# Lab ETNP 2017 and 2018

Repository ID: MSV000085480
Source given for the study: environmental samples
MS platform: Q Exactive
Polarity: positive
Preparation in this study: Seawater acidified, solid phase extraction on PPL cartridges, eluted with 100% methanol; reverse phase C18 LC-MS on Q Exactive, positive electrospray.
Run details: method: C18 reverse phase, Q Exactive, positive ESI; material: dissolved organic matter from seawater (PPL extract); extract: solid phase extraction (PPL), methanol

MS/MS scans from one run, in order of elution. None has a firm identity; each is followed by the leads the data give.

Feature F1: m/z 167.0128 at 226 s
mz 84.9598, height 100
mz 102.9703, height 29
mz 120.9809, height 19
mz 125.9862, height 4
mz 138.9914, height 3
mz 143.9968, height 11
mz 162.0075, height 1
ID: Likely inorganic or metal-containing ion.

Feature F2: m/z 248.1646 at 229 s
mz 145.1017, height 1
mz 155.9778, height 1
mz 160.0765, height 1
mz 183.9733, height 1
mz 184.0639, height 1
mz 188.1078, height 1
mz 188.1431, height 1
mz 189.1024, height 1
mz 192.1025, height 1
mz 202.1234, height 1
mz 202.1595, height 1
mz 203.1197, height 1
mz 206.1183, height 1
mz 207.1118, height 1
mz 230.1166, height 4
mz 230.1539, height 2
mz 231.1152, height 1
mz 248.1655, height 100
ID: Composition C15H22NO2+; not identified further.

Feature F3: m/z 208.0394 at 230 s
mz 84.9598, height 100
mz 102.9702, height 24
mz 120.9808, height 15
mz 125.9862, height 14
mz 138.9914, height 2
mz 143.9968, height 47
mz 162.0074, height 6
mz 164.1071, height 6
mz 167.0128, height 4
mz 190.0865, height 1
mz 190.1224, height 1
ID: Likely calcium adduct ion: CaC7H10N3O2+.

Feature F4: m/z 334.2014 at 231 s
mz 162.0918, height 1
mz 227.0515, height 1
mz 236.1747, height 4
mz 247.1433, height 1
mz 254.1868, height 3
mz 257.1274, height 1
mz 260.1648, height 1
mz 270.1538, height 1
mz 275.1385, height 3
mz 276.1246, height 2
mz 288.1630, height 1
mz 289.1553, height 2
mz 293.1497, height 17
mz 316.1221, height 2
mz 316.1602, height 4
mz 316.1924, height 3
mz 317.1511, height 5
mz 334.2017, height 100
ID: Ion formula probably C19H28NO4+.

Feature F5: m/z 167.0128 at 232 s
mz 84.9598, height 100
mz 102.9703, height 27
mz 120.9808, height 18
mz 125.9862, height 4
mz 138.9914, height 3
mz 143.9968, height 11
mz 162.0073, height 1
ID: Likely inorganic or metal-containing ion.

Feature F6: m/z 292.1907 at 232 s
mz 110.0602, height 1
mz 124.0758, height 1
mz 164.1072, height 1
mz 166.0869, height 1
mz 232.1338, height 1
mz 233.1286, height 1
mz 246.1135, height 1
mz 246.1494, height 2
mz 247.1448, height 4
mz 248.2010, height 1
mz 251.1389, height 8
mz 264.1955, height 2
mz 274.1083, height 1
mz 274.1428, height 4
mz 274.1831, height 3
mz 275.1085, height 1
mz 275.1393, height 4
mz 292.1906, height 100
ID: Ion formula probably C17H26NO3+.

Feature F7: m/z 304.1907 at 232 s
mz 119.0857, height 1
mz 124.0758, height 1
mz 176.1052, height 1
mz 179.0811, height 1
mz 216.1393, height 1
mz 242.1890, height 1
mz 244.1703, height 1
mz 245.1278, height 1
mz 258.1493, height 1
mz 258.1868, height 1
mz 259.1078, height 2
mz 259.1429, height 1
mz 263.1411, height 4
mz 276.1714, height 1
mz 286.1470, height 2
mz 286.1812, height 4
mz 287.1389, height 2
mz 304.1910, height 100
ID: Ion formula probably C18H26NO3+.

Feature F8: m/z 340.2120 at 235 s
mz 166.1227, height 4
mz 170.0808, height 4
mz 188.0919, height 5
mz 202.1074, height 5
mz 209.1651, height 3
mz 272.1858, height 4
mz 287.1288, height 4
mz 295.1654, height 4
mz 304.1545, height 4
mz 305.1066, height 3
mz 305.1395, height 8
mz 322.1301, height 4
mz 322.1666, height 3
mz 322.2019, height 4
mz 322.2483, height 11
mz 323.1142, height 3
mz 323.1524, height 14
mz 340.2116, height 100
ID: Ion formula probably C18H30NO5+. The call may need more than this one scan.

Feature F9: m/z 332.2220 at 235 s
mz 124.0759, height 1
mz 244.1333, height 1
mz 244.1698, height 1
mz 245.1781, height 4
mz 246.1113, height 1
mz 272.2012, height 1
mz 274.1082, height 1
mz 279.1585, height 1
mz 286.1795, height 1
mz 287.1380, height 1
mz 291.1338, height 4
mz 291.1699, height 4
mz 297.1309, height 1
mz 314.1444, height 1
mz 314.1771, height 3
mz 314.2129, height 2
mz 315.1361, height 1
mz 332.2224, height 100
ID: Ion formula probably C20H30NO3+.

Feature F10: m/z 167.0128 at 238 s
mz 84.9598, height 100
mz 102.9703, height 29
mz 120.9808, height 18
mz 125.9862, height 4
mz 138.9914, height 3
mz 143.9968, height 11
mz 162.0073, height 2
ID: Likely inorganic or metal-containing ion.

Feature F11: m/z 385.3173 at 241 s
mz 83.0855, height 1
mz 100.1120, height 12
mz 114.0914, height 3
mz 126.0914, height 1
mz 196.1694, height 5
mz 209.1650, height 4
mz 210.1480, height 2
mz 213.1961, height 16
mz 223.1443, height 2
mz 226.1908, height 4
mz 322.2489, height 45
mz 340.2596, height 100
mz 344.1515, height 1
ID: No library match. Candidate ion formulas, none certain: C20H41N4O3+ 0.76. The first would be C20H40N4O3 as [M+H]+. If C20H41N4O3+: main product ions: 340.2596 C18H34N3O3+, 322.2489 C18H32N3O2+, 213.1961 C12H25N2O+, 209.1650 C12H21N2O+, 196.1694 C12H22NO+, 100.1120 C6H14N+. Mass differences fit C2H7N to 340.2596.

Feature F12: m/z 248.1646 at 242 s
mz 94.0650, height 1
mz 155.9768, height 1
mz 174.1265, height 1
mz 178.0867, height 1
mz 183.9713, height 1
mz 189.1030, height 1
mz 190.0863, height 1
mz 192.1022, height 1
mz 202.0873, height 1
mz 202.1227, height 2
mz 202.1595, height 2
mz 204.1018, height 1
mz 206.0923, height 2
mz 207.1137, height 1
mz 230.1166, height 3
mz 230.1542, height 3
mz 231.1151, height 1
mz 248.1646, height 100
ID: Composition C15H22NO2+; not identified further.
Peaks: 94.0650: C6H8N+ (loss of C9H14O2) | 178.0867: C10H12NO2+ (loss of C5H10) | 190.0863: C11H12NO2+ (loss of C4H10) | 192.1022: C11H14NO2+ (loss of C4H8) | 202.1227: C13H16NO+ (loss of C2H6O) | 202.1595: C14H20N+ (loss of CH2O2) | 204.1018: C12H14NO2+ (loss of C3H8) | 230.1542: C15H20NO+ (loss of H2O) | 248.1646: precursor
Possible structures for C15H21NO2 [M+H]+ (probability): Meperidine, CCOC(=O)C1(c2ccccc2)CCN(C)CC1, p=0.24 | CCCc1nc2c(cc1C(=O)O)C(C)CC(C)C2, p=0.04 | CCCc1nc2c(cc1C(=O)O)CC(CC)CC2, p=0.03 | something else, p=0.69

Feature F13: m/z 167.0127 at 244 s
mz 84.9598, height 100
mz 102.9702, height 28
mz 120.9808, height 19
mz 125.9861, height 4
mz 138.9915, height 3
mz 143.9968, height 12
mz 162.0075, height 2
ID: Likely inorganic or metal-containing ion.

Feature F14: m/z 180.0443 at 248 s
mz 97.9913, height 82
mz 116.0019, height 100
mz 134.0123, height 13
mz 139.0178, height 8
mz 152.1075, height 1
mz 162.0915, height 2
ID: Likely calcium adduct ion: CaC6H10N3O+.

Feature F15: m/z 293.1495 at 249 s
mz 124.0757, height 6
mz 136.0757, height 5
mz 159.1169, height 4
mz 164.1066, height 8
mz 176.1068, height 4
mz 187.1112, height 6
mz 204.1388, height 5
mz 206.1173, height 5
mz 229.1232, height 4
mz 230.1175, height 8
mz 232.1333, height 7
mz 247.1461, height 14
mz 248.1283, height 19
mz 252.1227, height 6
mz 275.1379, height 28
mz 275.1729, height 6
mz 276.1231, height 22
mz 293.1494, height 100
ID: Ion C15H21N2O4+, likely [M+H]+ of C15H20N2O4; structure open.
Peaks: 124.0757: C7H10NO+ (loss of C8H11NO3) | 136.0757: C8H10NO+ (loss of C7H11NO3) | 159.1169: C12H15+ (loss of C3H6N2O4) | 164.1066: C10H14NO+ (loss of C5H7NO3) | 176.1068: C11H14NO+ (loss of C4H7NO3) | 187.1112: C13H15O+ (loss of C2H6N2O3) | 204.1388: C13H18NO+ (loss of C2H3NO3) | 206.1173: C12H16NO2+ (loss of C3H5NO2) | 230.1175: C14H16NO2+ (loss of CH5NO2) | 232.1333: C14H18NO2+ (loss of CH3NO2) | 248.1283: C14H18NO3+ (loss of CH3NO) | 252.1227: C13H18NO4+ (loss of C2H3N) | 276.1231: C15H18NO4+ (loss of NH3) | 293.1494: precursor
Possible structures for C15H20N2O4 [M+H]+ (probability): Bripiodionen, CC(C)C1OC(=C2C(=O)C(CC(N)=O)N=C2O)C=CC1C, p=0.17 | Epiderstatin, CC1CC(C)C(O)=NC1=CC(=O)CC1CC(=O)N=C(O)C1, p=0.09 | something else, p=0.74

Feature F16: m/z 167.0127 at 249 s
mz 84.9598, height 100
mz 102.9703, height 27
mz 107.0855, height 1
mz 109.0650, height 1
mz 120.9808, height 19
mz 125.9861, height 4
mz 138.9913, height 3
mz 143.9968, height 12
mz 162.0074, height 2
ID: Likely inorganic or metal-containing ion.

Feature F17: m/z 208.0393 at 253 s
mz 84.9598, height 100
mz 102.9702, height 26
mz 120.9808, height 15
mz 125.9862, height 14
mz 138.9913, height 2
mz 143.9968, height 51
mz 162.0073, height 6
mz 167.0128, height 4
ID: Likely calcium adduct ion: CaC7H10N3O2+.

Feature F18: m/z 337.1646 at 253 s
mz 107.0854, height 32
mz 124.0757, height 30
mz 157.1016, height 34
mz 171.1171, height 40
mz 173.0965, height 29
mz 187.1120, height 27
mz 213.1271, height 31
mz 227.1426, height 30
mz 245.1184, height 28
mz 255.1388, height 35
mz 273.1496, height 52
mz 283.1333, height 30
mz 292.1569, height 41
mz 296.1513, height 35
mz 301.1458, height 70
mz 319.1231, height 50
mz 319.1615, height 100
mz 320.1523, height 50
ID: Ion C18H25O6+, likely [M+H]+ of C18H24O6; structure open.
Peaks: 107.0854: C8H11+ | 157.1016: C12H13+ (loss of C6H12O6) | 171.1171: C13H15+ (loss of C5H10O6) | 173.0965: C12H13O+ (loss of C6H12O5) | 187.1120: C13H15O+ (loss of C5H10O5) | 213.1271: C15H17O+ (loss of C3H8O5) | 227.1426: C16H19O+ (loss of C2H6O5) | 255.1388: C17H19O2+ (loss of CH6O4) | 273.1496: C17H21O3+ (loss of CH2O2 + H2O) | 283.1333: C18H19O3+ (loss of 3 H2O)

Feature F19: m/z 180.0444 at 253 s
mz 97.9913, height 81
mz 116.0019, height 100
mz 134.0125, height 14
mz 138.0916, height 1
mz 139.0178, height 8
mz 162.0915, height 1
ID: Likely calcium adduct ion: CaC6H10N3O+.

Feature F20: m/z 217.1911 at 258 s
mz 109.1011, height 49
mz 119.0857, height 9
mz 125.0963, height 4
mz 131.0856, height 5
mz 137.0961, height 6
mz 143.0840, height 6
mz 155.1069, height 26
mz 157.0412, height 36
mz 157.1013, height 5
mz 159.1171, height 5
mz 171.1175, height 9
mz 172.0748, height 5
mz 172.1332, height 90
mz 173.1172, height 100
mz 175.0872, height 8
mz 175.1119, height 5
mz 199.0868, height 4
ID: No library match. No confident formula. Mass differences fit C2H7N to 172.1332. By mass alone: 172.1332 C9H18NO2+, 109.1011 C8H13+.

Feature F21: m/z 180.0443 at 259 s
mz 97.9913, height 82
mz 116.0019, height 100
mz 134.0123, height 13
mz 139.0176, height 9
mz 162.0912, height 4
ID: Likely calcium adduct ion: CaC6H10N3O+.

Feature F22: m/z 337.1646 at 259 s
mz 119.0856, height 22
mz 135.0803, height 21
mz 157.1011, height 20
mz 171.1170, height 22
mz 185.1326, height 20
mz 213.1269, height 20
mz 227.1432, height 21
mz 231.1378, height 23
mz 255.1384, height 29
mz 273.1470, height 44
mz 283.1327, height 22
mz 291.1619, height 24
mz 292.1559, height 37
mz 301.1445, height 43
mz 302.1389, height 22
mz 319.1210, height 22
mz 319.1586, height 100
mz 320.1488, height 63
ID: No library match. No confident formula. Mass differences fit 2 H2O to 301.1445, 3 H2O to 283.1327, C6H12O6 to 157.1011. By mass alone: 171.1170 C13H15+, 157.1011 C12H13+, 135.0803 C9H11O+, 119.0856 C9H11+.

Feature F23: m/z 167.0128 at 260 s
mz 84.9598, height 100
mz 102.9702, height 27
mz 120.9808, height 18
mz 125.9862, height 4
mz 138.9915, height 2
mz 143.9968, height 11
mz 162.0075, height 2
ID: Likely inorganic or metal-containing ion.

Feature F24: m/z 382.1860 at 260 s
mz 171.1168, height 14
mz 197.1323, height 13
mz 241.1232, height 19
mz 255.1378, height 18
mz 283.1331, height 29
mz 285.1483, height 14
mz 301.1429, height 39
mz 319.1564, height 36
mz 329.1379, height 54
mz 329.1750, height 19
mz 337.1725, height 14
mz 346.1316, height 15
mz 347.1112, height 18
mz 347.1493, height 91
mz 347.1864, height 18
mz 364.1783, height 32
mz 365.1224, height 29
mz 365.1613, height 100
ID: Ion C19H28NO7+, likely [M+NH4]+ of C19H24O7; structure open.
Peaks: 171.1168: C13H15+ | 197.1323: C15H17+ (loss of C4H11NO7) | 241.1232: C16H17O2+ (loss of C3H11NO5) | 255.1378: C17H19O2+ (loss of C2H9NO5) | 283.1331: C18H19O3+ (loss of CH9NO4) | 285.1483: C18H21O3+ (loss of CH7NO4) | 301.1429: C18H21O4+ (loss of CH7NO3) | 329.1379: C19H21O5+ (loss of 2 H2O + NH3) | 347.1493: C19H23O6+ (loss of H2O + NH3)

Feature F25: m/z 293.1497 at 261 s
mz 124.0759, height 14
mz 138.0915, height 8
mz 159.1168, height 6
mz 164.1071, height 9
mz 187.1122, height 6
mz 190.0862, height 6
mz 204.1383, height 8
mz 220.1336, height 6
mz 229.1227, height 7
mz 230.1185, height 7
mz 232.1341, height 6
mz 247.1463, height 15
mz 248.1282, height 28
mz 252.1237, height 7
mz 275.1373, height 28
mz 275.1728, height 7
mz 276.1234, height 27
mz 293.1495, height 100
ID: Ion C15H21N2O4+, likely [M+H]+ of C15H20N2O4; structure open.
Peaks: 124.0759: C7H10NO+ (loss of C8H11NO3) | 138.0915: C8H12NO+ (loss of C7H9NO3) | 159.1168: C12H15+ (loss of C3H6N2O4) | 164.1071: C10H14NO+ (loss of C5H7NO3) | 187.1122: C13H15O+ (loss of C2H6N2O3) | 190.0862: C11H12NO2+ (loss of C4H9NO2) | 204.1383: C13H18NO+ (loss of C2H3NO3) | 220.1336: C13H18NO2+ (loss of C2H3NO2) | 230.1185: C14H16NO2+ (loss of CH5NO2) | 232.1341: C14H18NO2+ (loss of CH3NO2) | 248.1282: C14H18NO3+ (loss of CH3NO) | 252.1237: C13H18NO4+ (loss of C2H3N) | 276.1234: C15H18NO4+ (loss of NH3) | 293.1495: precursor
Possible structures for C15H20N2O4 [M+H]+ (probability): Bripiodionen, CC(C)C1OC(=C2C(=O)C(CC(N)=O)N=C2O)C=CC1C, p=0.17 | Epiderstatin, CC1CC(C)C(O)=NC1=CC(=O)CC1CC(=O)N=C(O)C1, p=0.09 | something else, p=0.74
